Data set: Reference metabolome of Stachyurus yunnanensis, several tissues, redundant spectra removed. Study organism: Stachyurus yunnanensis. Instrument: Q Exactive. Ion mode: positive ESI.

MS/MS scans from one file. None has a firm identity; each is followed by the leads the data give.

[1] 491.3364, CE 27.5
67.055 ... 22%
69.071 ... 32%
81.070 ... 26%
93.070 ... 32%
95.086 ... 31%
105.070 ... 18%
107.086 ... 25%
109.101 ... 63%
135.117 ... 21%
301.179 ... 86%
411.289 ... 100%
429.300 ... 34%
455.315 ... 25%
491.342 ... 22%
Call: Tentatively CC(C)C(CCO)CC(O)C(C)(O)C1CCC2(O)C3=CC(=O)C4CC(O)C(O)CC4(C)C3CCC12C or a related isomer (C29H48O7, [M+H-H2O]+). Class: Steroids and steroid derivatives. (p = 0.50).
Peak formulas, by exact mass: 491.342: C29H47O6+ (precursor); 455.315: C29H43O4+ (loss of 2 H2O); 429.300: C27H41O4+ (loss of C2H6O2); 411.289: C27H39O3+ (loss of C2H8O3); 301.179: C19H25O3+ (loss of C10H22O3); 135.117: C10H15+; 109.101: C8H13+; 107.086: C8H11+; 105.070: C8H9+; 95.086: C7H11+; 93.070: C7H9+; 81.070: C6H9+; 69.071: C5H9+; 67.055: C5H7+

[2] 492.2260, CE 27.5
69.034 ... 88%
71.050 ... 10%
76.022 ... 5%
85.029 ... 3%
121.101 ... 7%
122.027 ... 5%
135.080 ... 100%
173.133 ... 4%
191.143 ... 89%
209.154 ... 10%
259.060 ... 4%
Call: Fragments with one fitting formula: 135.080 C9H11O+, 121.101 C9H13+, 71.050 C4H7O+, 69.034 C4H5O+. Candidate ion formulas, none certain: C22H38NO9S+ (score 0.41, explains 95%).

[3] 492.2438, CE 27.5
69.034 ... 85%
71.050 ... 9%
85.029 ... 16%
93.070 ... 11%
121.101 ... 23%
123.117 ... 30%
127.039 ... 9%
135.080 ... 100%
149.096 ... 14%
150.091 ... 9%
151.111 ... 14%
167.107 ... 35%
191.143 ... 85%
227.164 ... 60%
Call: Likely formula C22H34O11 ([M+NH4]+, ion C22H38NO11+). (p = 0.70).
Peak formulas, by exact mass: 227.164: C13H23O3+; 191.143: C13H19O+; 167.107: C10H15O2+; 151.111: C10H15O+; 150.091: C9H12NO+; 149.096: C10H13O+; 135.080: C9H11O+; 127.039: C6H7O3+; 123.117: C9H15+; 121.101: C9H13+; 93.070: C7H9+; 85.029: C4H5O2+; 71.050: C4H7O+; 69.034: C4H5O+

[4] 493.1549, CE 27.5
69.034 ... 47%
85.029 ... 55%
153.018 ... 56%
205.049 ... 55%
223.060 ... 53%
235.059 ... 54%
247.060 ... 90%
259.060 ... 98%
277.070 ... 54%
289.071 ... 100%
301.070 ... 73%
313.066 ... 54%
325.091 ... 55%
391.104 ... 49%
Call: Likely formula C20H28O14 ([M+H]+, ion C20H29O14+). Class: Organooxygen compounds. (p = 0.96).
Peak formulas, by exact mass: 391.104: C19H19O9+ (loss of CH10O5); 325.091: C15H17O8+ (loss of C5H12O6); 259.060: C14H11O5+; 247.060: C13H11O5+; 223.060: C11H11O5+; 205.049: C11H9O4+; 153.018: C7H5O4+; 85.029: C4H5O2+; 69.034: C4H5O+
Candidates for C20H28O14 [M+H]+, with the chance of each: 0.49 CC(=O)c1c(O)c(C2OC(CO)C(O)C(O)C2O)c(O)c(C2OC(CO)C(O)C(O)C2O)c1O; 0.51 something else

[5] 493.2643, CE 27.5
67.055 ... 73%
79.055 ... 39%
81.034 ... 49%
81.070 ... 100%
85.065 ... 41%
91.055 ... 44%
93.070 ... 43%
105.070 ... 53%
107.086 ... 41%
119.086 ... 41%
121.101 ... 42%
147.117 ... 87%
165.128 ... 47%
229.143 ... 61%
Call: Tentative composition C23H41O11+. (p = 0.58).
Peak formulas, by exact mass: 229.143: C12H21O4+; 165.128: C11H17O+; 147.117: C11H15+; 121.101: C9H13+; 119.086: C9H11+; 107.086: C8H11+; 105.070: C8H9+; 93.070: C7H9+; 91.055: C7H7+; 85.065: C5H9O+; 81.070: C6H9+; 81.034: C5H5O+; 79.055: C6H7+; 67.055: C5H7+

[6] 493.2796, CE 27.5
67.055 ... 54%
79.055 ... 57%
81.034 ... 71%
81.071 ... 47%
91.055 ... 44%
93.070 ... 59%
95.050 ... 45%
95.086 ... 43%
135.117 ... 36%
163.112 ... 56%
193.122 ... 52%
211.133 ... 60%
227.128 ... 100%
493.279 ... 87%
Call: Tentative composition C27H41O8+. (p = 0.81).
Peak formulas, by exact mass: 493.279: C27H41O8+ (precursor); 227.128: C12H19O4+; 211.133: C12H19O3+; 193.122: C12H17O2+; 163.112: C11H15O+; 135.117: C10H15+; 95.086: C7H11+; 95.050: C6H7O+; 93.070: C7H9+; 91.055: C7H7+; 81.071: C6H9+; 81.034: C5H5O+; 79.055: C6H7+; 67.055: C5H7+

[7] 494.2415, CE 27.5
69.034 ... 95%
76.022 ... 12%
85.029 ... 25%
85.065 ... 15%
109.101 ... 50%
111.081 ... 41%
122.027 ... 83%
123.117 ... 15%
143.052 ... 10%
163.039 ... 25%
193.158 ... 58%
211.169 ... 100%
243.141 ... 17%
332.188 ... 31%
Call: Losses from the precursor: C6H10O5 to 332.188. Fragments with one fitting formula: 123.117 C9H15+, 111.081 C7H11O+, 109.101 C8H13+, 85.065 C5H9O+, 85.029 C4H5O2+, 69.034 C4H5O+. Candidate ion formulas, none certain: C22H40NO9S+ (score 0.39, explains 100%).

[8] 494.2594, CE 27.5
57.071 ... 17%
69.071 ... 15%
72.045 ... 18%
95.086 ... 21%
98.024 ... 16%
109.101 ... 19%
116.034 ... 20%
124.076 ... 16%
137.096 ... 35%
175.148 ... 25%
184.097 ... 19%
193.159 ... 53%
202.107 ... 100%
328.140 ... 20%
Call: Tentative composition C22H40NO11+. (p = 0.87).
Peak formulas, by exact mass: 202.107: C9H16NO4+; 193.159: C13H21O+; 184.097: C9H14NO3+; 175.148: C13H19+; 137.096: C9H13O+; 109.101: C8H13+; 95.086: C7H11+; 69.071: C5H9+; 57.071: C4H9+

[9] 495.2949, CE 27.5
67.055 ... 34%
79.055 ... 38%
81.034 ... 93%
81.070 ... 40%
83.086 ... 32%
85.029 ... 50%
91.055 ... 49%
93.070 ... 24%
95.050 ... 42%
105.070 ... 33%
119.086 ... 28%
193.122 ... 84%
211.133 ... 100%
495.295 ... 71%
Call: Tentative composition C27H43O8+. (p = 0.83).
Peak formulas, by exact mass: 495.295: C27H43O8+ (precursor); 211.133: C12H19O3+; 193.122: C12H17O2+; 119.086: C9H11+; 105.070: C8H9+; 95.050: C6H7O+; 93.070: C7H9+; 91.055: C7H7+; 85.029: C4H5O2+; 83.086: C6H11+; 81.070: C6H9+; 81.034: C5H5O+; 79.055: C6H7+; 67.055: C5H7+

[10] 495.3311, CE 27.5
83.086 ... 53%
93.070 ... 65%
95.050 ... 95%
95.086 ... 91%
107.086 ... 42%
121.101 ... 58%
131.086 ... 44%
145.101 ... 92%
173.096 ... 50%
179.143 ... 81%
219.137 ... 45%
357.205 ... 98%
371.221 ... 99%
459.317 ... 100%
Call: Likely formula C28H46O7 ([M+H]+, ion C28H47O7+). (p = 0.88).
Peak formulas, by exact mass: 219.137: C14H19O2+; 179.143: C12H19O+; 173.096: C12H13O+; 145.101: C11H13+; 131.086: C10H11+; 121.101: C9H13+; 107.086: C8H11+; 95.086: C7H11+; 95.050: C6H7O+; 93.070: C7H9+; 83.086: C6H11+

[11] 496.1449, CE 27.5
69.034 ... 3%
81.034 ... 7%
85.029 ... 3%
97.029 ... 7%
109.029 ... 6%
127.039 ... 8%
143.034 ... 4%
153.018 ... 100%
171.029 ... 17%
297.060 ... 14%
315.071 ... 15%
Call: Tentatively O=C(O)C=Cc1ccc(OC2OC(COC(=O)c3cc(O)c(O)c(O)c3)C(O)C(O)C2O)cc1 or a related isomer (C22H22O12, [M+NH4]+). (p = 0.52).
Peak formulas, by exact mass: 315.071: C13H15O9+ (loss of C9H11NO3); 297.060: C13H13O8+ (loss of C9H13NO4); 171.029: C7H7O5+; 153.018: C7H5O4+; 127.039: C6H7O3+; 109.029: C6H5O2+; 97.029: C5H5O2+; 81.034: C5H5O+
Candidates for C22H22O12 [M+NH4]+, with the chance of each: 0.34 O=C(O)C=Cc1ccc(OC2OC(COC(=O)c3cc(O)c(O)c(O)c3)C(O)C(O)C2O)cc1; 0.66 something else

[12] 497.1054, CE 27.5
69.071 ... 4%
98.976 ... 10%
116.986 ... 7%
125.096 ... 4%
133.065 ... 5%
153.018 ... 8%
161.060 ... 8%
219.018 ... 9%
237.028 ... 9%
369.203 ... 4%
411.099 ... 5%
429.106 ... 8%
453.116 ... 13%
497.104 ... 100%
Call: Losses from the precursor: CO2 to 453.116. Fragments with one fitting formula: 125.096 C8H13O+, 69.071 C5H9+.

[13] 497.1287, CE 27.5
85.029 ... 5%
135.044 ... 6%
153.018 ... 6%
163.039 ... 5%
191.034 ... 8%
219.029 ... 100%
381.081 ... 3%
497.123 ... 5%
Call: Tentative composition C22H25O13+. (p = 0.51).
Peak formulas, by exact mass: 219.029: C11H7O5+; 191.034: C10H7O4+; 163.039: C9H7O3+; 153.018: C7H5O4+; 135.044: C8H7O2+; 85.029: C4H5O2+

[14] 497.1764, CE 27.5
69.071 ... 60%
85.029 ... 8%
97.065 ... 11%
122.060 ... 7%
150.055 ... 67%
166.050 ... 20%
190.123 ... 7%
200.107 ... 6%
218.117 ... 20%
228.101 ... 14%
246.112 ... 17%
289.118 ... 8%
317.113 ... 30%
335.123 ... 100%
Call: Likely formula C22H28N2O11 ([M+H]+, ion C22H29N2O11+). (p = 0.70).
Peak formulas, by exact mass: 335.123: C16H19N2O6+ (loss of C6H10O5); 317.113: C16H17N2O5+ (loss of C6H12O6); 289.118: C15H17N2O4+; 246.112: C14H16NO3+; 228.101: C14H14NO2+; 218.117: C13H16NO2+; 200.107: C13H14NO+; 190.123: C12H16NO+; 166.050: C8H8NO3+; 150.055: C8H8NO2+; 122.060: C7H8NO+; 97.065: C6H9O+; 85.029: C4H5O2+; 69.071: C5H9+

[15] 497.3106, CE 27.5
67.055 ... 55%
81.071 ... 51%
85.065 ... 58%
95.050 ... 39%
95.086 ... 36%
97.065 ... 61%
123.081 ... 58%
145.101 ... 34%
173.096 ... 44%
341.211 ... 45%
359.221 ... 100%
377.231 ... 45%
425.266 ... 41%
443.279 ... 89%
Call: The ion is C27H45O8+. (p = 0.91).
Peak formulas, by exact mass: 443.279: C27H39O5+ (loss of 3 H2O); 173.096: C12H13O+; 145.101: C11H13+; 123.081: C8H11O+; 97.065: C6H9O+; 95.086: C7H11+; 95.050: C6H7O+; 85.065: C5H9O+; 81.071: C6H9+; 67.055: C5H7+

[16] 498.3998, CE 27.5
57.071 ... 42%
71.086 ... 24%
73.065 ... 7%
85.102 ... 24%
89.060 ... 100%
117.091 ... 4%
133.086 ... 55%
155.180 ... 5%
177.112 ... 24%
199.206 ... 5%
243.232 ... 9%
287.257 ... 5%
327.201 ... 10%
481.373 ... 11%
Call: Tentatively CCCCCCCCCCCOCCOCCOCCOCCOCCOCCOCCO or a related isomer (C25H52O8, [M+NH4]+). Class: Organooxygen compounds. (p = 0.53).
Peak formulas, by exact mass: 481.373: C25H53O8+ (loss of NH3); 327.201: C14H31O8+ (loss of C11H25N); 243.232: C15H31O2+; 199.206: C13H27O+; 177.112: C8H17O4+; 155.180: C11H23+; 133.086: C6H13O3+; 117.091: C6H13O2+; 89.060: C4H9O2+; 85.102: C6H13+; 73.065: C4H9O+; 71.086: C5H11+; 57.071: C4H9+
Candidates for C25H52O8 [M+NH4]+, with the chance of each: 0.53 CCCCCCCCCCCOCCOCCOCCOCCOCCOCCOCCO; 0.47 something else

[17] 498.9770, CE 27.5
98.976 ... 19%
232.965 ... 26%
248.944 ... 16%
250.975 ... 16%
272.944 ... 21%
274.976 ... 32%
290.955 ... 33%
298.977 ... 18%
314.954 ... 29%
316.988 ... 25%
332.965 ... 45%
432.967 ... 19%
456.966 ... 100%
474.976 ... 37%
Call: Reads as inorganic or metal-containing ion. (p = 0.80)

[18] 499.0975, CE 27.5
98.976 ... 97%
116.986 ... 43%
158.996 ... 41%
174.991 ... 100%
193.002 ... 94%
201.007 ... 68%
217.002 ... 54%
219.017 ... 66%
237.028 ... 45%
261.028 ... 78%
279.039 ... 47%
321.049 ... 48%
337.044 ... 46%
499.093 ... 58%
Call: Losses from the precursor: C12H20O10 to 174.991.

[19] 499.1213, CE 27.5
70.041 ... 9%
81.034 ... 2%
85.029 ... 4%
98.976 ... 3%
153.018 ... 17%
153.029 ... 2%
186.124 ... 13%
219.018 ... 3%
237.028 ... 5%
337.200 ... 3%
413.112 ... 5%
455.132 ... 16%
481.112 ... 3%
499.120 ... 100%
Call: Losses from the precursor: H2O to 481.112, CO2 to 455.132. Fragments with one fitting formula: 153.029 C6H5N2O3+, 85.029 C4H5O2+, 81.034 C5H5O+. Candidate ion formulas, none certain: C16H24N6NaO9S+ (score 0.25, explains 96%).

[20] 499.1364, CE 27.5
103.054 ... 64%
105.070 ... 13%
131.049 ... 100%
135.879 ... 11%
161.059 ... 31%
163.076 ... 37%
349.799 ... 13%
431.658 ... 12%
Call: Fragments with one fitting formula: 105.070 C8H9+, 103.054 C8H7+. Candidate ion formulas, none certain: C27H24NaO8+ (score 0.31, explains 76%); C22H28O11P+ (score 0.30, explains 76%).

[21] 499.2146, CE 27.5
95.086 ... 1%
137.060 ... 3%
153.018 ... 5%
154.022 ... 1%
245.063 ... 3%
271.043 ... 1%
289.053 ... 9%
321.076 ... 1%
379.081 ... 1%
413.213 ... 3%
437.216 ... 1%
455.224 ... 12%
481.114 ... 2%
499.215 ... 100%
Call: Tentative composition C22H36NaO11+. (p = 0.84).
Peak formulas, by exact mass: 499.215: C22H36NaO11+ (precursor); 455.224: C21H36NaO9+ (loss of CO2); 437.216: C21H34NaO8+ (loss of CH2O3); 289.053: C9H14NaO9+; 271.043: C9H12NaO8+; 245.063: C8H14NaO7+; 153.018: C7H5O4+; 137.060: C8H9O2+; 95.086: C7H11+

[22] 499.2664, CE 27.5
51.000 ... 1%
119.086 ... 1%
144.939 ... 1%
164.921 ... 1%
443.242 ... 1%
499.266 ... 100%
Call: Tentative composition C27H40NaO7+.

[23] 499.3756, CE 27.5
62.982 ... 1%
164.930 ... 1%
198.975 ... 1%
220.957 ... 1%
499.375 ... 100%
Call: Tentative composition C30H52NaO4+.

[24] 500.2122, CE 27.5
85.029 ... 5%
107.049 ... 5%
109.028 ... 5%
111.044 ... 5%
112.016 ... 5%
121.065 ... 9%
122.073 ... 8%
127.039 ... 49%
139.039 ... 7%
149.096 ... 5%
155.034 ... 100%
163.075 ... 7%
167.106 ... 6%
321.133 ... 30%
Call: Candidate ion formulas, none certain: C23H34NO11+ (score 0.87, explains 95%). If right, neutral C23H30O11, [M+NH4]+. If C23H34NO11+: peaks explained: 321.133 C17H21O6+, 167.106 C10H15O2+, 163.075 C10H11O2+, 155.034 C7H7O4+, 149.096 C10H13O+, 139.039 C7H7O3+, 127.039 C6H7O3+, 121.065 C8H9O+, 111.044 C6H7O2+, 109.028 C6H5O2+, 107.049 C7H7O+, 85.029 C4H5O2+.

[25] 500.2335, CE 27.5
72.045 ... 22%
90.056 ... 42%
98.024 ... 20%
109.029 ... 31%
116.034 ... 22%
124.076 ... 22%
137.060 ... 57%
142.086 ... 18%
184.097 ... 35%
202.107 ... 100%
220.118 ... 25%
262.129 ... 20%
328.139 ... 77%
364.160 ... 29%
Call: Likely formula C20H37NO13 ([M+H]+, ion C20H38NO13+). (p = 0.85).
Peak formulas, by exact mass: 364.160: C15H26NO9+ (loss of C5H12O4); 262.129: C11H20NO6+; 220.118: C9H18NO5+; 202.107: C9H16NO4+; 184.097: C9H14NO3+; 142.086: C7H12NO2+; 137.060: C8H9O2+; 124.076: C7H10NO+; 116.034: C4H6NO3+; 109.029: C6H5O2+; 98.024: C4H4NO2+; 90.056: C3H8NO2+; 72.045: C3H6NO+

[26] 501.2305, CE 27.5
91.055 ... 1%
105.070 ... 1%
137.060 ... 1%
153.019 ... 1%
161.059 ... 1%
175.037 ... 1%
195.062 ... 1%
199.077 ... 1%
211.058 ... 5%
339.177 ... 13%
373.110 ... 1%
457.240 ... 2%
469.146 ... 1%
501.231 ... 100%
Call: Losses from the precursor: CO2 to 457.240, C6H10O5 to 339.177. Candidate ion formulas, none certain: C22H38NaO11+ (score 0.63, explains 84%). If right, neutral C22H38O11, [M+Na]+. If C22H38NaO11+: peaks explained: 457.240 C21H38NaO9+, 373.110 C14H22NaO10+, 339.177 C16H28NaO6+, 211.058 C8H12NaO5+, 175.037 C8H8NaO3+, 161.059 C10H9O2+, 153.019 C7H5O4+, 137.060 C8H9O2+, 91.055 C7H7+.

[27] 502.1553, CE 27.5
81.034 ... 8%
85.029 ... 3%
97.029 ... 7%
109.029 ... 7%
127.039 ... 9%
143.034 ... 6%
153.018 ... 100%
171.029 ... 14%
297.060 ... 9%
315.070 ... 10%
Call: Tentatively COc1cc(O)cc(OC)c1OC1OC(COC(=O)c2cc(O)c(O)c(O)c2)C(O)C(O)C1O or a related isomer (C21H24O13, [M+NH4]+). Class: Organooxygen compounds. (p = 0.52).
Peak formulas, by exact mass: 297.060: C13H13O8+; 171.029: C7H7O5+; 153.018: C7H5O4+; 143.034: C6H7O4+; 127.039: C6H7O3+; 109.029: C6H5O2+; 97.029: C5H5O2+; 81.034: C5H5O+

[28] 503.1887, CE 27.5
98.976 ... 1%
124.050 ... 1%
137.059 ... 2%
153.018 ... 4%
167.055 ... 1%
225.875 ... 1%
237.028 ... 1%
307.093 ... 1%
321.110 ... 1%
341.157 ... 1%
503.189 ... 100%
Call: Tentative composition C24H32NaO10+. (p = 0.53).
Peak formulas, by exact mass: 503.189: C24H32NaO10+ (precursor); 341.157: C15H26NaO7+ (loss of C9H6O3); 321.110: C18H18NaO4+ (loss of C6H14O6); 167.055: C5H11O6+; 153.018: C7H5O4+; 137.059: C8H9O2+

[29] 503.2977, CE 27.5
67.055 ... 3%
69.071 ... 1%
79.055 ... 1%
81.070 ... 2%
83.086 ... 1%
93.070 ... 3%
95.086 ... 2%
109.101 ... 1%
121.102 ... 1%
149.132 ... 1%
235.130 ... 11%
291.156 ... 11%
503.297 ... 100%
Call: Likely formula C27H44O7 ([M+Na]+, ion C27H44NaO7+). (p = 0.84).
Peak formulas, by exact mass: 503.297: C27H44NaO7+ (precursor); 291.156: C15H24NaO4+; 235.130: C12H20NaO3+; 149.132: C11H17+; 121.102: C9H13+; 109.101: C8H13+; 95.086: C7H11+; 93.070: C7H9+; 83.086: C6H11+; 81.070: C6H9+; 79.055: C6H7+; 69.071: C5H9+; 67.055: C5H7+
